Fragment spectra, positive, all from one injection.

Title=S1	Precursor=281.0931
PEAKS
103.0485 [4]
116.0543 [4]
117.0552 [3]
120.0426 [6] C7H6NO+
144.0527 [3]
262.0789 [4]
263.0808 [44] C16H11N2O2+ (loss of H2O)
264.0867 [9]
279.1183 [3]
281.0949 [100] precursor
ID: C16H13N2O3+; most likely C16H12N2O3 as [M+H]+. No structure assigned. This scan alone may not settle the call. Estimated probability 0.92. Eluted at 10.6 min.

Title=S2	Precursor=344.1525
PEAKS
89.0342 [11]
91.0508 [20]
106.0403 [7]
117.0342 [100] C8H5O+
119.0510 [19] C8H7O+
134.0404 [9]
145.0329 [18]
149.0616 [12] C9H9O2+
177.0587 [12]
344.1513 [19] precursor
ID: C19H22NO5+; most likely C19H21NO5 as [M+H]+. No structure assigned. This scan alone may not settle the call. Estimated probability 0.80. Eluted at 11.5 min.
Ranked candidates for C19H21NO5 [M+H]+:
  n-feruloyl-3-methoxytyramine, COc1cc(C=CC(=O)NCCc2ccc(O)c(OC)c2)ccc1O (0.25)
  COc1cc(C=CC(=O)NCC(OC)c2ccc(O)cc2)ccc1O (0.10)
  COc1cc(C=CC(=O)NCCc2ccc(O)c(CO)c2)ccc1O (0.07)
  COc1ccc(C=CC(=O)NCC(OC)c2ccc(O)cc2)cc1O (0.05)
  none of these (0.53)

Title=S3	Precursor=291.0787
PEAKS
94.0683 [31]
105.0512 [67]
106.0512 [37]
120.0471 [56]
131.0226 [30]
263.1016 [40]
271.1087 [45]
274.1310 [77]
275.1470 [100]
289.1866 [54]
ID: No confident formula. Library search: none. Eluted at 12.0 min.

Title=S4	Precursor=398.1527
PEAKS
134.0467 [6]
266.1093 [100] C11H16N5OS+
267.1049 [17]
268.1031 [13]
338.1077 [10]
380.1385 [5] C16H22N5O4S+ (loss of H2O)
396.1875 [6]
398.1547 [97]
ID: C16H24N5O5S+; most likely C16H23N5O5S as [M+H]+. No structure assigned. Class: Purine nucleosides. Estimated probability 0.78. Eluted at 9.3 min.
Ranked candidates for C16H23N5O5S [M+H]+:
  2-Methylthioribosyl-trans-zeatin, CSc1nc(NCC=C(C)CO)c2ncn(C3OC(CO)C(O)C3O)c2n1 (0.15)
  CSc1nc(NC(O)C=C(C)C)c2ncn(C3OC(CO)C(O)C3O)c2n1 (0.11)
  none of these (0.74)

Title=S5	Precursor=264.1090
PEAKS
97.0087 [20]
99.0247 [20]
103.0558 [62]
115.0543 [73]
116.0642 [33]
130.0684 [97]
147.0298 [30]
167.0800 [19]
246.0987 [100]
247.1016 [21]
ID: Neutral losses: H2O to 246.0987. Ranked ion formulas (unconfirmed): C11H22NO2S2+, score 0.18. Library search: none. Eluted at 10.6 min.

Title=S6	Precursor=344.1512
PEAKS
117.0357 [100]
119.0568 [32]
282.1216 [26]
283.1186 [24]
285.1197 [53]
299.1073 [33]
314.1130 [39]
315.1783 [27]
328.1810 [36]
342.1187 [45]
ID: No confident formula. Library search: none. Eluted at 11.1 min.

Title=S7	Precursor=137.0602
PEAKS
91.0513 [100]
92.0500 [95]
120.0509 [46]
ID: Best ion formula, uncertain: C8H9O2+. Some main peaks are unassigned, so the spectrum may be mixed. Eluted at 10.6 min.

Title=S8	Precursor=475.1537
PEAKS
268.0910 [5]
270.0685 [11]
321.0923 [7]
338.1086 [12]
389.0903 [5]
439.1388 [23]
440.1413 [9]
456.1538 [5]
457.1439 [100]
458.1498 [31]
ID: Neutral losses: H2O to 457.1439. Ranked ion formulas (unconfirmed): C19H27N2O12+, score 0.20. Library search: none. Eluted at 10.2 min.

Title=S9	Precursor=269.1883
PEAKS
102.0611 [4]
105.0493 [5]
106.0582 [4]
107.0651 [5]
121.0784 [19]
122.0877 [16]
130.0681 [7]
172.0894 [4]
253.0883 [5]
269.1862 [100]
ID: No confident formula. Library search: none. Eluted at 11.0 min.

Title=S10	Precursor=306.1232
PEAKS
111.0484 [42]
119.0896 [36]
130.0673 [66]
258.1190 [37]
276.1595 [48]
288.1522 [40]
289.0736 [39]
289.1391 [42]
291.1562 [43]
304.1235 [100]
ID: Neutral losses: CH4S to 258.1190. No confident formula. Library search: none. Eluted at 9.3 min.

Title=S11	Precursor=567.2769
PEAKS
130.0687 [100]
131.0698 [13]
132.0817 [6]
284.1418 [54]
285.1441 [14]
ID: Ion formula C32H35N6O4+; adduct and structure open. Some main peaks are unassigned, so the spectrum may be mixed. Eluted at 9.4 min.

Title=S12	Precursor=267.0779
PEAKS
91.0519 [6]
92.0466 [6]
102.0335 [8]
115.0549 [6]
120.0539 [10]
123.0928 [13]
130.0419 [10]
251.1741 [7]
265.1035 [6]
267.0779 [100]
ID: Fragments with one fitting formula: 123.0928 C7H11N2+. Ranked ion formulas (unconfirmed): C15H11N2O3+, score 0.37. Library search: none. Eluted at 10.5 min.

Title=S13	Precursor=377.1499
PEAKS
256.0914 [9] C10H14N3O5+
257.1020 [66]
258.1063 [13]
282.0858 [24] C15H12N3O3+ (loss of C2H9NO3)
300.0994 [17] C15H14N3O4+ (loss of C2H7NO2)
317.1161 [17] C16H17N2O5+ (loss of CH4N2O)
334.1567 [8]
360.1264 [100]
361.1243 [30]
377.1481 [62] precursor
ID: Ion formula C17H21N4O6+; adduct and structure open. Class: Pteridines and derivatives. Estimated probability 0.99. Eluted at 9.1 min.

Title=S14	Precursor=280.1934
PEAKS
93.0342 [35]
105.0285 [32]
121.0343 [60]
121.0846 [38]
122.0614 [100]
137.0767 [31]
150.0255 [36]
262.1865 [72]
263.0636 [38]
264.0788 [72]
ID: Best ion formula, uncertain: C16H26NO3+. This scan alone may not settle the call. Eluted at 9.7 min.

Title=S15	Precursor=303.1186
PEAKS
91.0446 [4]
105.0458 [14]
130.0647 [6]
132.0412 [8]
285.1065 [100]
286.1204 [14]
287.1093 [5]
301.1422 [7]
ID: Neutral losses: H2O to 285.1065. Ranked ion formulas (unconfirmed): C12H19N2O7+, score 0.67. If right, neutral C12H18N2O7, [M+H]+. Under C12H19N2O7+: main product ions: 285.1065 C12H17N2O6+, 130.0647 C9H8N+, 105.0458 C6H5N2+. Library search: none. Eluted at 10.0 min.

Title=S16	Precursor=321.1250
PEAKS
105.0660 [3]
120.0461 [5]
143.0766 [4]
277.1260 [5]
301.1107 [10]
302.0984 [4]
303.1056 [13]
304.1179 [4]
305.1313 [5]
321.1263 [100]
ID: Best ion formula, uncertain: C19H17N2O3+. This scan alone may not settle the call. Eluted at 9.3 min.

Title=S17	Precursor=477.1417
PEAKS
284.1355 [23]
327.0869 [100] C18H15O6+
328.0951 [19]
357.0977 [56] C19H17O7+
381.1004 [65] C21H17O7+ (loss of C2H8O4)
411.1165 [25]
423.1103 [36] C23H19O8+ (loss of 3 H2O)
441.1230 [54] C23H21O9+ (loss of 2 H2O)
442.1199 [17]
459.1425 [18]
ID: C23H25O11+; most likely C23H24O11 as [M+H]+. No structure assigned. This scan alone may not settle the call. Estimated probability 0.93. Eluted at 8.7 min.

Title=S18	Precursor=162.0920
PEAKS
91.0474 [6]
102.0505 [7]
103.0547 [26] C8H7+ (loss of C2H5NO)
105.0699 [100] C8H9+ (loss of C2H3NO)
115.0548 [49] C9H7+ (loss of CH5NO)
116.0559 [8]
117.0668 [20]
126.0494 [6]
143.0822 [7]
144.0889 [18]
ID: Best ion formula, uncertain: C10H12NO+. This scan alone may not settle the call. Estimated probability 0.84. Eluted at 10.6 min.

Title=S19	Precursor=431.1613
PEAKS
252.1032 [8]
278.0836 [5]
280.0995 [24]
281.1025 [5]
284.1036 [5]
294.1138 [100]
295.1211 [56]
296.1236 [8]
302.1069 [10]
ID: Ranked ion formulas (unconfirmed): C23H24N2NaO5+, score 0.15. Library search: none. Eluted at 11.8 min.

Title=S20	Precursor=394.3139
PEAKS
98.0951 [8] C6H12N+
350.2676 [2]
351.2891 [2]
364.2657 [1] C25H34NO+ (loss of C2H6)
366.3201 [1] C26H40N+ (loss of CO)
378.2821 [3] C26H36NO+ (loss of CH4)
379.2906 [23]
380.2942 [5]
394.3152 [100] precursor
ID: Best ion formula, uncertain: C27H40NO+. Estimated probability 0.84. Eluted at 11.9 min.
Ranked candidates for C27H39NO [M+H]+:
  CC1CCC2C(C)C3C(CC4C5CCC6=CC(=O)C=CC6(C)C5CCC43C)N2C1 (in silico) (0.16)
  none of these (0.84)

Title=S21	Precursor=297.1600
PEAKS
120.0477 [3]
182.0935 [3]
253.1025 [2]
278.1447 [2]
279.1514 [20] C18H19N2O+ (loss of H2O)
280.1464 [6]
281.1298 [6] C17H17N2O2+ (loss of CH4)
282.1255 [3]
295.1626 [3]
297.1598 [100] precursor
ID: Best ion formula, uncertain: C18H21N2O2+. Estimated probability 0.59. Eluted at 9.7 min.
Ranked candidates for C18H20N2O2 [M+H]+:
  CC12CCC(c3c(C(=O)O)nn(-c4ccccc4)c31)C2(C)C (0.16)
  (3-methoxyphenyl)-(1-propylbenzimidazol-2-yl)methanol, CCCn1c(C(O)c2cccc(OC)c2)nc2ccccc21 (0.07)
  none of these (0.77)

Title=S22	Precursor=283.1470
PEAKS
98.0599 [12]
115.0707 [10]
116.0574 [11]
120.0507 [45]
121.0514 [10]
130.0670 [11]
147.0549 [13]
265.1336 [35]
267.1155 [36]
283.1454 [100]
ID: Neutral losses: H2O to 265.1336. No confident formula. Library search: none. Eluted at 8.9 min.

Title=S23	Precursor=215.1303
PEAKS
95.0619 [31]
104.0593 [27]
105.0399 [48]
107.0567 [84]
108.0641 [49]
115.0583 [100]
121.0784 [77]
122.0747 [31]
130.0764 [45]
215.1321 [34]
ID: Fragments with one fitting formula: 95.0619 C5H7N2+. No confident formula. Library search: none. Eluted at 10.7 min.

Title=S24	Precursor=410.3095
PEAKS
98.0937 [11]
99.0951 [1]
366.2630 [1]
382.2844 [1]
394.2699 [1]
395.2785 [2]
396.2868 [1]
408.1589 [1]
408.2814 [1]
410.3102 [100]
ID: C27H40NO2+; most likely C27H39NO2 as [M+H]+. No structure assigned. Eluted at 11.8 min.

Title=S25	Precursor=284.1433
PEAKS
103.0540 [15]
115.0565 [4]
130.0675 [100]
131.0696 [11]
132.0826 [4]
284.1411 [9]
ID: Ion formula C16H18N3O2+; adduct and structure open. Some main peaks are unassigned, so the spectrum may be mixed. Eluted at 9.3 min.

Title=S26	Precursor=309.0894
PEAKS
263.0813 [100] C16H11N2O2+ (loss of CH2O2)
264.0854 [21]
281.0937 [43] C16H13N2O3+ (loss of CO)
282.0975 [9]
291.0807 [26]
292.0806 [5]
309.0914 [95]
ID: Likely Flazin, O=C(O)c1cc2c([nH]c3ccccc32)c(-c2ccc(CO)o2)n1 (C17H12N2O4, [M+H]+). Estimated probability 0.74. Eluted at 12.0 min.
Ranked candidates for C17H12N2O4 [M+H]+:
  Flazin, O=C(O)c1cc2c([nH]c3ccccc32)c(-c2ccc(CO)o2)n1 (0.74)
  none of these (0.26)

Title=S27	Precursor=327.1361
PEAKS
103.0547 [26] C8H7+
104.0492 [81] C7H6N+
105.0577 [94]
106.0634 [37]
120.0778 [25]
130.0650 [100] C9H8N+
132.0453 [36] C8H6NO+
150.0604 [25]
284.1417 [52]
309.1264 [58] C18H17N2O3+ (loss of H2O)
ID: Best ion formula, uncertain: C18H19N2O4+. Estimated probability 0.65. Eluted at 9.4 min.

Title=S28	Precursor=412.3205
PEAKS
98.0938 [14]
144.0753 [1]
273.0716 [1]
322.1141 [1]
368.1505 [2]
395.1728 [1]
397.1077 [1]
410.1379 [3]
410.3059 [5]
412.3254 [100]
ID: Ion formula C27H42NO2+; adduct and structure open. This scan alone may not settle the call. Eluted at 10.0 min.

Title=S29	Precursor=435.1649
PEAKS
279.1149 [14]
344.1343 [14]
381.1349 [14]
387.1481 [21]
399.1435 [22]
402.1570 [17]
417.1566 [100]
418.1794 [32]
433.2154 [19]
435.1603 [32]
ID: Neutral losses: H2O to 417.1566, 2 H2O to 399.1435, 3 H2O to 381.1349. No confident formula. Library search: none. Eluted at 10.2 min.

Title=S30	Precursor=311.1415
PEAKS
91.0507 [22] C2H7N2O2+
96.0372 [13]
103.0520 [24] C3H7N2O2+
107.0499 [100] C7H7O+
119.0451 [12] C3H7N2O3+
120.0831 [39]
136.0743 [10] C8H10NO+
283.1438 [52] C17H19N2O2+ (loss of CO)
284.1411 [10]
311.1434 [66]
ID: Likely cyclo(L-Tyr-Phe), O=C1NC(Cc2ccc(O)cc2)C(=O)NC1Cc1ccccc1 or a close isomer (C18H18N2O3, [M+H]+). Class: Carboxylic acids and derivatives. Estimated probability 0.72. Eluted at 8.9 min.
Ranked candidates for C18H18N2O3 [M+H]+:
  cyclo(L-Tyr-Phe), O=C1NC(Cc2ccc(O)cc2)C(=O)NC1Cc1ccccc1 (0.72)
  none of these (0.28)

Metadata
Organism: Micromonospora aurantiaca
Instrument: micrOTOF-Q II
Preparation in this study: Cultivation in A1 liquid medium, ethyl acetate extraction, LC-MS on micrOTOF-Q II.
Study design: Marine bacterial isolates were grown in A1 liquid medium and extracted with ethyl acetate for molecular networking. The runs cover different isolates plus a medium control.
Sample: extract: ethyl acetate; material: culture extract; medium: A1 liquid medium
Study: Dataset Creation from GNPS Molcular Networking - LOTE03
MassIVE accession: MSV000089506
